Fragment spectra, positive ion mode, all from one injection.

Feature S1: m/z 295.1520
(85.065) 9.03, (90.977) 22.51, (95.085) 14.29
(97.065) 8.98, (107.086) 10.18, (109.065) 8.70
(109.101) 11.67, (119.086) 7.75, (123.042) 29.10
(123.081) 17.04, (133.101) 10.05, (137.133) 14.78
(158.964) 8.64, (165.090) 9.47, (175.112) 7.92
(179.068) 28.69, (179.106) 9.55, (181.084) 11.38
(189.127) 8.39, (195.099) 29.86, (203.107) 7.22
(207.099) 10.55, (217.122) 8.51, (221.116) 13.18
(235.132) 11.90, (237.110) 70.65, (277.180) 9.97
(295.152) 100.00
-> Ion formula probably C14H24NaO5+. This scan alone may not settle the call. (p = 0.71). Observed at 517 s.
Annotated peaks: 295.152 precursor; 237.110 C11H18NaO4+; 217.122 C14H17O2+; 207.099 C10H16NaO3+; 203.107 C13H15O2+; 195.099 C9H16NaO3+; 189.127 C13H17O+; 181.084 C8H14NaO3+; 179.068 C8H12NaO3+; 175.112 C12H15O+; 137.133 C10H17+; 133.101 C10H13+; 123.042 C5H8NaO2+; 119.086 C9H11+; 109.101 C8H13+; 109.065 C7H9O+; 107.086 C8H11+; 97.065 C6H9O+; 95.085 C7H11+; 85.065 C5H9O+

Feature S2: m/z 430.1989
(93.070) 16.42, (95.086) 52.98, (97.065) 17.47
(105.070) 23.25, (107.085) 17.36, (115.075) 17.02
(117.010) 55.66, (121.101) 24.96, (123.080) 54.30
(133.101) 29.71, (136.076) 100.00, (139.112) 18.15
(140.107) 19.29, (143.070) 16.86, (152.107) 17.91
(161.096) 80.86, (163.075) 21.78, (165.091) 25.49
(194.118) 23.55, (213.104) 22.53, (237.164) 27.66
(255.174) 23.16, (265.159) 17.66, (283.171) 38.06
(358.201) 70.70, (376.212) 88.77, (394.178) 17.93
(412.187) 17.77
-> Neutral losses: 2 H2O to 394.178. By mass alone: 152.107 C9H14NO+, 143.070 C7H11O3+, 140.107 C8H14NO+, 139.112 C9H15O+, 136.076 C8H10NO+, 133.101 C10H13+, 121.101 C9H13+, 115.075 C6H11O2+, 107.085 C8H11+, 105.070 C8H9+, 97.065 C6H9O+, 95.086 C7H11+, 93.070 C7H9+. Possible markers: 136.076 (tyrosine immonium). Observed at 517 s.

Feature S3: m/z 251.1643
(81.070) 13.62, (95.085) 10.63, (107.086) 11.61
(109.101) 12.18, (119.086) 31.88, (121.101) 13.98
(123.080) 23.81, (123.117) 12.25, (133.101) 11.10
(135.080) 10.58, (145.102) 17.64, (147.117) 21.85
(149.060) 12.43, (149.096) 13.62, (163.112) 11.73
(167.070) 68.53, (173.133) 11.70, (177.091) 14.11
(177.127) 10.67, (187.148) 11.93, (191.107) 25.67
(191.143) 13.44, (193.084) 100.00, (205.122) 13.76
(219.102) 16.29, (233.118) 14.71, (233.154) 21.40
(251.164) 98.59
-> Ion C15H23O3+, likely [M+H]+ of C15H22O3; structure open. (p = 0.95). Observed at 518 s.
Annotated peaks: 251.164 precursor; 233.154 C15H21O2+; 205.122 C13H17O2+; 191.143 C13H19O+; 191.107 C12H15O2+; 187.148 C14H19+; 177.127 C12H17O+; 177.091 C11H13O2+; 173.133 C13H17+; 167.070 C9H11O3+; 163.112 C11H15O+; 149.096 C10H13O+; 149.060 C9H9O2+; 147.117 C11H15+; 145.102 C11H13+; 135.080 C9H11O+; 133.101 C10H13+; 123.117 C9H15+; 121.101 C9H13+; 119.086 C9H11+; 109.101 C8H13+; 107.086 C8H11+; 95.085 C7H11+; 81.070 C6H9+

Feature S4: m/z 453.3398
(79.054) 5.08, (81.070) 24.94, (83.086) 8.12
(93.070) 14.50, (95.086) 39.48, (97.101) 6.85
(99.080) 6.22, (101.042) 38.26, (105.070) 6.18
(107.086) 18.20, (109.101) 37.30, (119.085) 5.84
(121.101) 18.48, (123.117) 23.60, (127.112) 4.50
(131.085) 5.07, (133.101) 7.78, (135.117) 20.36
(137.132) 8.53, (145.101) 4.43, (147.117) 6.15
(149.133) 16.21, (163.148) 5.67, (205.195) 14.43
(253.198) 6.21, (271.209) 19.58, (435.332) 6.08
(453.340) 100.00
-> Formula candidates: C27H49O3S+ (score 0.75, explains 100%). Assuming C27H49O3S+: fragments: 271.209 C16H31OS+, 253.198 C16H29S+, 205.195 C15H25+, 163.148 C12H19+, 149.133 C11H17+, 147.117 C11H15+, 145.101 C11H13+, 137.132 C10H17+, 135.117 C10H15+, 133.101 C10H13+, 131.085 C10H11+, 127.112 C8H15O+, 123.117 C9H15+, 121.101 C9H13+, 119.085 C9H11+, 109.101 C8H13+, 107.086 C8H11+, 105.070 C8H9+, 101.042 C5H9S+, 99.080 C6H11O+, 97.101 C7H13+, 95.086 C7H11+, 93.070 C7H9+, 83.086 C6H11+, 81.070 C6H9+, 79.054 C6H7+. Observed at 518 s.

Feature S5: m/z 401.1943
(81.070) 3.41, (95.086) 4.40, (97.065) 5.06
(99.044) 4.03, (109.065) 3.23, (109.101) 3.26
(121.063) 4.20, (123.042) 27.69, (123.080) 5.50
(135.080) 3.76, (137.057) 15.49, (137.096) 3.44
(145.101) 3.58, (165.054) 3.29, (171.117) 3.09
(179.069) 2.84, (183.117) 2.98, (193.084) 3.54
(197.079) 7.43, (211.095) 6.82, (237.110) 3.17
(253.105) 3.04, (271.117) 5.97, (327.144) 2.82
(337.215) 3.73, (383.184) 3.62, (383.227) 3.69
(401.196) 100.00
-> Ion C21H30NaO6+, likely [M+Na]+ of C21H30O6; structure open. (p = 0.79). Observed at 518 s.
Annotated peaks: 401.196 precursor; 383.184 C21H28NaO5+; 271.117 C13H19O6+; 253.105 C11H18NaO5+; 237.110 C11H18NaO4+; 211.095 C9H16NaO4+; 197.079 C8H14NaO4+; 193.084 C9H14NaO3+; 183.117 C14H15+; 171.117 C13H15+; 165.054 C9H9O3+; 145.101 C11H13+; 137.096 C9H13O+; 137.057 C6H10NaO2+; 135.080 C9H11O+; 123.042 C5H8NaO2+; 121.063 C6H10NaO+; 109.101 C8H13+; 109.065 C7H9O+; 99.044 C5H7O2+; 97.065 C6H9O+; 95.086 C7H11+; 81.070 C6H9+

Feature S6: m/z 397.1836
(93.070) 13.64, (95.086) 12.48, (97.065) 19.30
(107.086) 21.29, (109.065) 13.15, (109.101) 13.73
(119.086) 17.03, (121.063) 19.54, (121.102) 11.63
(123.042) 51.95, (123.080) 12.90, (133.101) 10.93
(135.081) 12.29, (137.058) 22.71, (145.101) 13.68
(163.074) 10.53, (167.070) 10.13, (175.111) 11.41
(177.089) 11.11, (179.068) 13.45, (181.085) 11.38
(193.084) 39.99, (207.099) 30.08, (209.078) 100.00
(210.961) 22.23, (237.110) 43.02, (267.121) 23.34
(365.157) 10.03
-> Ion C18H30NaO8+, likely [M+Na]+ of C18H30O8; structure open. (p = 0.85). Observed at 521 s.
Annotated peaks: 365.157 C17H26NaO7+; 267.121 C12H20NaO5+; 237.110 C11H18NaO4+; 209.078 C9H14NaO4+; 207.099 C10H16NaO3+; 193.084 C9H14NaO3+; 179.068 C8H12NaO3+; 177.089 C9H14NaO2+; 175.111 C12H15O+; 167.070 C9H11O3+; 163.074 C8H12NaO2+; 145.101 C11H13+; 137.058 C6H10NaO2+; 135.081 C9H11O+; 133.101 C10H13+; 123.042 C5H8NaO2+; 121.102 C9H13+; 121.063 C6H10NaO+; 119.086 C9H11+; 109.101 C8H13+; 109.065 C7H9O+; 107.086 C8H11+; 97.065 C6H9O+; 95.086 C7H11+; 93.070 C7H9+

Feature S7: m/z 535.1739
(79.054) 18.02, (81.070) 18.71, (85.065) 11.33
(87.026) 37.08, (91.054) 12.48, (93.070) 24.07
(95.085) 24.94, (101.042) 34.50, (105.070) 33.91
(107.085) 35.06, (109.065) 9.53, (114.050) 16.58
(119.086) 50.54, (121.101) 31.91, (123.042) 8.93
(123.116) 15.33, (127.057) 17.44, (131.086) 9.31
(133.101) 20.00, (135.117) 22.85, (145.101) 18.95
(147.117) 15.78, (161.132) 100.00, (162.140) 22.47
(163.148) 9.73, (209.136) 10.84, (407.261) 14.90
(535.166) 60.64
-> Formula candidates: C25H31N2O9S+ (score 0.09, explains 96%). By mass alone: 161.132 C12H17+, 147.117 C11H15+, 145.101 C11H13+, 135.117 C10H15+, 133.101 C10H13+, 131.086 C10H11+, 123.116 C9H15+, 121.101 C9H13+, 119.086 C9H11+, 109.065 C7H9O+, 107.085 C8H11+, 105.070 C8H9+, 95.085 C7H11+, 93.070 C7H9+, 91.054 C7H7+, 85.065 C5H9O+, 81.070 C6H9+, 79.054 C6H7+. Observed at 521 s.

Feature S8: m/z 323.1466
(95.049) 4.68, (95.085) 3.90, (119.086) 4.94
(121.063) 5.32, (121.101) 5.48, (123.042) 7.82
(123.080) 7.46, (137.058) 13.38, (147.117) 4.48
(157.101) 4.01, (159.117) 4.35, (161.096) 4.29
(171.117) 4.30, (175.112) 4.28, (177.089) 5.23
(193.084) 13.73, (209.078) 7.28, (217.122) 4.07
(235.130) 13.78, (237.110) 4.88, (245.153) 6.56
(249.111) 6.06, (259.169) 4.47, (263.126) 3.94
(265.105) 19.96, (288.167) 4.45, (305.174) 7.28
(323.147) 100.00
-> Ion formula probably C15H24NaO6+. (p = 0.83). Observed at 522 s.
Annotated peaks: 323.147 precursor; 265.105 C12H18NaO5+; 263.126 C13H20NaO4+; 249.111 C12H18NaO4+; 237.110 C11H18NaO4+; 235.130 C12H20NaO3+; 217.122 C14H17O2+; 209.078 C9H14NaO4+; 193.084 C9H14NaO3+; 177.089 C9H14NaO2+; 175.112 C12H15O+; 171.117 C13H15+; 161.096 C11H13O+; 159.117 C12H15+; 157.101 C12H13+; 147.117 C11H15+; 137.058 C6H10NaO2+; 123.042 C5H8NaO2+; 121.101 C9H13+; 121.063 C6H10NaO+; 119.086 C9H11+; 95.085 C7H11+; 95.049 C6H7O+

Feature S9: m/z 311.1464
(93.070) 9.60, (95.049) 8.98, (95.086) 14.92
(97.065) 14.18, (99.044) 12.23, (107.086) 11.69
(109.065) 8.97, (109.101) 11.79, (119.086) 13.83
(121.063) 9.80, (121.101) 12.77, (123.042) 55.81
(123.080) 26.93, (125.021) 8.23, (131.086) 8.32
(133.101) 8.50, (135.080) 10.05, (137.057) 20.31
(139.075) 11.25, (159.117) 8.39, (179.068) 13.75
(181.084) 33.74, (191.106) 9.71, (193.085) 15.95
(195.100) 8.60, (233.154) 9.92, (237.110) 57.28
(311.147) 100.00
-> Ion formula probably C14H24NaO6+. (p = 0.77). Observed at 523 s.
Annotated peaks: 311.147 precursor; 237.110 C11H18NaO4+; 195.100 C9H16NaO3+; 191.106 C12H15O2+; 181.084 C8H14NaO3+; 179.068 C8H12NaO3+; 159.117 C12H15+; 139.075 C8H11O2+; 137.057 C6H10NaO2+; 135.080 C9H11O+; 133.101 C10H13+; 131.086 C10H11+; 125.021 C4H6NaO3+; 123.042 C5H8NaO2+; 121.101 C9H13+; 121.063 C6H10NaO+; 119.086 C9H11+; 109.101 C8H13+; 109.065 C7H9O+; 107.086 C8H11+; 99.044 C5H7O2+; 97.065 C6H9O+; 95.086 C7H11+; 95.049 C6H7O+; 93.070 C7H9+

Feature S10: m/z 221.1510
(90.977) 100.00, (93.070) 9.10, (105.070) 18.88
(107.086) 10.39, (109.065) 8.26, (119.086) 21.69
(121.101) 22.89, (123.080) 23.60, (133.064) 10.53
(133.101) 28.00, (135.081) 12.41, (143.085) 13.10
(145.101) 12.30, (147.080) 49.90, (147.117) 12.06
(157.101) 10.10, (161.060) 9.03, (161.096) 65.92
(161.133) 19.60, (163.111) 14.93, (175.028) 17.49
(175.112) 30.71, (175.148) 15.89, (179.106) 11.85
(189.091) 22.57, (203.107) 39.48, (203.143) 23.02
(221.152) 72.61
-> Ion C12H22NaO2+, likely [M+Na]+ of C12H22O2; structure open. Observed at 524 s.

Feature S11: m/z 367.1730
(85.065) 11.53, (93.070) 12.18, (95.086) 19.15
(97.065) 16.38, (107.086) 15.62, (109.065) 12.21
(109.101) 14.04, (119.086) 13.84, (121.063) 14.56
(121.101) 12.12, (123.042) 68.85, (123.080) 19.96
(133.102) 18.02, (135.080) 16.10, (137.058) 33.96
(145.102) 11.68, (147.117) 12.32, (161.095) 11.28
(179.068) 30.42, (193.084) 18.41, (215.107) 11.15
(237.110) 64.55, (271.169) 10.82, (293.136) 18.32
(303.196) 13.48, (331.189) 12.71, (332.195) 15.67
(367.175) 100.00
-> Formula candidates: C17H28NaO7+ (score 0.19, explains 88%). By mass alone: 147.117 C11H15+, 145.102 C11H13+, 135.080 C9H11O+, 133.102 C10H13+, 121.101 C9H13+, 119.086 C9H11+, 109.101 C8H13+, 109.065 C7H9O+, 107.086 C8H11+, 97.065 C6H9O+, 95.086 C7H11+, 93.070 C7H9+, 85.065 C5H9O+. Observed at 529 s.

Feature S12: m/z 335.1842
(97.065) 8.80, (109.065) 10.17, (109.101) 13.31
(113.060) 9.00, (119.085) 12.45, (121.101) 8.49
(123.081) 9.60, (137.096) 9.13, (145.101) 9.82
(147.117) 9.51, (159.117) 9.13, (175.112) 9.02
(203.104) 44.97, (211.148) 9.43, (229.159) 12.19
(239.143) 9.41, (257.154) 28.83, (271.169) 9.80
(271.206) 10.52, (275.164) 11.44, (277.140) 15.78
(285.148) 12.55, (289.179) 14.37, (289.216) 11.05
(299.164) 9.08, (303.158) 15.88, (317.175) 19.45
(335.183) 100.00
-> Neutral losses: H2O to 317.175, CH4O to 303.158, CH2O2 to 289.179, C2H4O2 to 275.164. By mass alone: 159.117 C12H15+, 147.117 C11H15+, 145.101 C11H13+, 137.096 C9H13O+, 121.101 C9H13+, 119.085 C9H11+, 113.060 C6H9O2+, 109.101 C8H13+, 109.065 C7H9O+, 97.065 C6H9O+. Observed at 531 s.

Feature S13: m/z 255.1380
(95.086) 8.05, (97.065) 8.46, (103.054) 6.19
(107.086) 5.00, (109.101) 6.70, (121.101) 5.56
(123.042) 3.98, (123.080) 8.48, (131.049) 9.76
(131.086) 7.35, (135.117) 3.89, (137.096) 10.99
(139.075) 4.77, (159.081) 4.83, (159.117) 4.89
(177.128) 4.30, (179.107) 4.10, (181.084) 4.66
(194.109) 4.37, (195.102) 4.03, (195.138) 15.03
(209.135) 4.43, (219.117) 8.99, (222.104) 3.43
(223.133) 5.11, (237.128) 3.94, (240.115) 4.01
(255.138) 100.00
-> Ion formula C17H19O2+; adduct and structure open. (p = 1.00). Observed at 532 s.
Annotated peaks: 255.138 precursor; 240.115 C16H16O2+•; 237.128 C17H17O+; 222.104 C16H14O+•; 219.117 C17H15+; 194.109 C15H14+•; 179.107 C11H15O2+; 159.117 C12H15+; 159.081 C11H11O+; 139.075 C8H11O2+; 137.096 C9H13O+; 135.117 C10H15+; 131.086 C10H11+; 131.049 C9H7O+; 121.101 C9H13+; 109.101 C8H13+; 107.086 C8H11+; 103.054 C8H7+; 97.065 C6H9O+; 95.086 C7H11+

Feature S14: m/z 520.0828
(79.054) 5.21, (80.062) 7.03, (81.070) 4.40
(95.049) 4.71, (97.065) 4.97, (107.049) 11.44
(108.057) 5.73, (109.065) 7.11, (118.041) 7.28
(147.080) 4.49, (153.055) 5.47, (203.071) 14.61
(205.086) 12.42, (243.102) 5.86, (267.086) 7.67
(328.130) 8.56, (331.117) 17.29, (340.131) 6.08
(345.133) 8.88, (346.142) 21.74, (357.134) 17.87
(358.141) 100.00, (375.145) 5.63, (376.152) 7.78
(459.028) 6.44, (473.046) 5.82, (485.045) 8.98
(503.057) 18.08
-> Neutral losses: NH3 to 503.057. By mass alone: 153.055 C8H9O3+, 109.065 C7H9O+, 107.049 C7H7O+, 79.054 C6H7+. Observed at 533 s.

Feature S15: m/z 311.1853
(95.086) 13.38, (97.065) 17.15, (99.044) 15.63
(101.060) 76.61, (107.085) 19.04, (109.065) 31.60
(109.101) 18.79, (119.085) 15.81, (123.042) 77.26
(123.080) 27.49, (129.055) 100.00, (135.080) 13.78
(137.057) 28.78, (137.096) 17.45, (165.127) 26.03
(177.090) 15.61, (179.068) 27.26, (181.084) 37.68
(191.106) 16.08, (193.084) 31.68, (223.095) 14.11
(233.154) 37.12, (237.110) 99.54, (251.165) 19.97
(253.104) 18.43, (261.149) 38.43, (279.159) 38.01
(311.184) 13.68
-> Ion formula C17H27O5+; adduct and structure open. This scan alone may not settle the call. (p = 0.94). Observed at 535 s.
Structure candidates for C17H26O5 [M+H]+, most likely first: Portentol, CC1OC2(C(C)C(O)C1C)C(C)C1OC(=O)C2(C)C(=O)C1C (0.05); CCCC1C(=O)OC2OC3(C)CCC4C(C)CCC1C24OO3 (0.05); CC(C)CC12CCC3C(C)CCC4CC(=O)OC(O1)C43OO2 (0.04); CC1CCC2C(C)C(CC=O)OC3OC4(C)CCC1C32OO4 (0.03); CC=C(C)C1CC=C(C)C(O)C(O)C(=O)CCC(C)C(=O)O1 (0.03); not listed (0.80)
Annotated peaks: 311.184 precursor; 279.159 C16H23O4+; 261.149 C16H21O3+; 251.165 C15H23O3+; 233.154 C15H21O2+; 191.106 C12H15O2+; 177.090 C11H13O2+; 165.127 C11H17O+; 137.096 C9H13O+; 135.080 C9H11O+; 129.055 C6H9O3+; 119.085 C9H11+; 109.101 C8H13+; 109.065 C7H9O+; 107.085 C8H11+; 101.060 C5H9O2+; 99.044 C5H7O2+; 97.065 C6H9O+; 95.086 C7H11+

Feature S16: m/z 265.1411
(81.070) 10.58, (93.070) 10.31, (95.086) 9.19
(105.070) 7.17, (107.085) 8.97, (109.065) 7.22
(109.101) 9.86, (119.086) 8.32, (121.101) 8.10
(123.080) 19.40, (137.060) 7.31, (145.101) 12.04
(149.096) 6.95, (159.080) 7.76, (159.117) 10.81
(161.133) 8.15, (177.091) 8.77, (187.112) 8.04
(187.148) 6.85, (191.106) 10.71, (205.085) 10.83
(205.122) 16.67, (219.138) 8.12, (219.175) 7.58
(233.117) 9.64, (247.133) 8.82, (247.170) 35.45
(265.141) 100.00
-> Ion formula probably C13H22NaO4+. (p = 0.68). Observed at 537 s.
Annotated peaks: 265.141 precursor; 205.122 C13H17O2+; 191.106 C12H15O2+; 187.112 C13H15O+; 177.091 C11H13O2+; 161.133 C12H17+; 159.117 C12H15+; 159.080 C11H11O+; 149.096 C10H13O+; 145.101 C11H13+; 137.060 C8H9O2+; 121.101 C9H13+; 119.086 C9H11+; 109.101 C8H13+; 109.065 C7H9O+; 107.085 C8H11+; 105.070 C8H9+; 95.086 C7H11+; 93.070 C7H9+; 81.070 C6H9+

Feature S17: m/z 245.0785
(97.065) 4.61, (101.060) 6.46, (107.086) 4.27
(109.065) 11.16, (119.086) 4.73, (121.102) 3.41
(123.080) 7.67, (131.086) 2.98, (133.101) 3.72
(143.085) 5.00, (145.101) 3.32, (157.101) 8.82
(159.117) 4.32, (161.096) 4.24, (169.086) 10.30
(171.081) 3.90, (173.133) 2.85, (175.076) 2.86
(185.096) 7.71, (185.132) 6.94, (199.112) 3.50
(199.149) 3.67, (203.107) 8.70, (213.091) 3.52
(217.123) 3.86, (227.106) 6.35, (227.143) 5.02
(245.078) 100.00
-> Ion C12H14NaO4+, likely [M+Na]+ of C12H14O4; structure open. (p = 0.82). Observed at 538 s.
Annotated peaks: 245.078 precursor; 175.076 C11H11O2+; 171.081 C12H11O+; 169.086 C9H13O3+; 161.096 C11H13O+; 143.085 C11H11+; 133.101 C10H13+; 131.086 C10H11+; 121.102 C9H13+; 119.086 C9H11+; 109.065 C7H9O+; 107.086 C8H11+; 101.060 C5H9O2+; 97.065 C6H9O+

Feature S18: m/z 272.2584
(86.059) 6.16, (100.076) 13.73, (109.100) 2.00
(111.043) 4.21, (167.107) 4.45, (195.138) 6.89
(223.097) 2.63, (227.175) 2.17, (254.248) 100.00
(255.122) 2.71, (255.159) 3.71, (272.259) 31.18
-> Ion formula probably C16H34NO2+. This scan alone may not settle the call. (p = 0.80). Observed at 542 s.
Annotated peaks: 272.259 precursor; 254.248 C16H32NO+; 100.076 C5H10NO+; 86.059 C4H8NO+

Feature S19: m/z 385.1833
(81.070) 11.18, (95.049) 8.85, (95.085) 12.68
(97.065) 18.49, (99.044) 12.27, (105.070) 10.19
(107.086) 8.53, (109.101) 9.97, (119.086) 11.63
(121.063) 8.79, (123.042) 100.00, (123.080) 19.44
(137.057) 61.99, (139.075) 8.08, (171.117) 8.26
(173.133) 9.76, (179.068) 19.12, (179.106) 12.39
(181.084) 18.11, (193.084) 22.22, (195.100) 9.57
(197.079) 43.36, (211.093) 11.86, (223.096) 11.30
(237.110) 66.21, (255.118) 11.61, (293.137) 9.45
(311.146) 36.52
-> Ion formula probably C17H30NaO8+. (p = 0.62). Observed at 543 s.
Annotated peaks: 311.146 C14H24NaO6+; 293.137 C16H21O5+; 237.110 C11H18NaO4+; 211.093 C9H16NaO4+; 197.079 C8H14NaO4+; 195.100 C9H16NaO3+; 193.084 C9H14NaO3+; 181.084 C8H14NaO3+; 179.106 C11H15O2+; 179.068 C8H12NaO3+; 173.133 C13H17+; 171.117 C13H15+; 139.075 C8H11O2+; 137.057 C6H10NaO2+; 123.042 C5H8NaO2+; 121.063 C6H10NaO+; 119.086 C9H11+; 109.101 C8H13+; 107.086 C8H11+; 105.070 C8H9+; 99.044 C5H7O2+; 97.065 C6H9O+; 95.085 C7H11+; 95.049 C6H7O+; 81.070 C6H9+

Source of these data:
Source given for the study: environmental samples
Acquired on: Q Exactive
Sample: extract: PPL solid-phase extraction, methanol eluate; setting: dark incubation experiment; material: seawater dissolved organic matter extract
Dataset: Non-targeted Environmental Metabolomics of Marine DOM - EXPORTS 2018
